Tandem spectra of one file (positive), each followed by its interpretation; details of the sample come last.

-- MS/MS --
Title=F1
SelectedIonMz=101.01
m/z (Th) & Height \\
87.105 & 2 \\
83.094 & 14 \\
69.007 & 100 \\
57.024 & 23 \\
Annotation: Reads as inorganic or metal-containing ion. This scan alone may not settle the call. Retention time: 93 s.

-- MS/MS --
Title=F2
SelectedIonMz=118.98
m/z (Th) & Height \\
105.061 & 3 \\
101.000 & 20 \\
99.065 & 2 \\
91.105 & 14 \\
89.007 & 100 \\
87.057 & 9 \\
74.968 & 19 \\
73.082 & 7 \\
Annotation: Reads as inorganic or metal-containing ion. This scan alone may not settle the call. Retention time: 87 s.

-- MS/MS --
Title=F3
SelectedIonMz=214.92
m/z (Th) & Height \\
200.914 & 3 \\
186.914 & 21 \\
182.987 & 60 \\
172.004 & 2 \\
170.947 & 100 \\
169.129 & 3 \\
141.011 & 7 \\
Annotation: Reads as inorganic or metal-containing ion. This scan alone may not settle the call. Retention time: 95 s.

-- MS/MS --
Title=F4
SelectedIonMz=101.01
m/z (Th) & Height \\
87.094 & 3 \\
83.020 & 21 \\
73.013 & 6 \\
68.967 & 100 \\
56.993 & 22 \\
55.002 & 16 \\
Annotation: Reads as inorganic or metal-containing ion. Retention time: 91 s.

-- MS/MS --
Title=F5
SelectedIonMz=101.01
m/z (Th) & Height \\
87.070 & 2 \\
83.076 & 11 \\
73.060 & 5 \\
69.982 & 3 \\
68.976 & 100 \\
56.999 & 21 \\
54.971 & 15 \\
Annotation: Reads as inorganic or metal-containing ion. This scan alone may not settle the call. Retention time: 94 s.

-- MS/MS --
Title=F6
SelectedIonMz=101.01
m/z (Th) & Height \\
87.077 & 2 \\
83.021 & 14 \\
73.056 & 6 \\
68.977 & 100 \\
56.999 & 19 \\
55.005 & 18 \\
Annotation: Reads as inorganic or metal-containing ion. This scan alone may not settle the call. Retention time: 92 s.

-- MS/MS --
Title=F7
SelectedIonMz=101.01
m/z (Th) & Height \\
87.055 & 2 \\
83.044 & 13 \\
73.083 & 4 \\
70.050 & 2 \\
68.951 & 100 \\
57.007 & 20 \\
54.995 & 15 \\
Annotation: Reads as inorganic or metal-containing ion. This scan alone may not settle the call. Retention time: 94 s.

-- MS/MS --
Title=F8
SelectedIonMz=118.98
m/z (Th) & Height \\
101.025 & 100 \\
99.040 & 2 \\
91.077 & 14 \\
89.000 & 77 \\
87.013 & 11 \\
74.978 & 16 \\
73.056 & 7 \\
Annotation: Reads as inorganic or metal-containing ion. This scan alone may not settle the call. Retention time: 88 s.

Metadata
Instrument: LTQ Orbitrap Velos (Thermo Scientific)
Run type: pooled QC
Study: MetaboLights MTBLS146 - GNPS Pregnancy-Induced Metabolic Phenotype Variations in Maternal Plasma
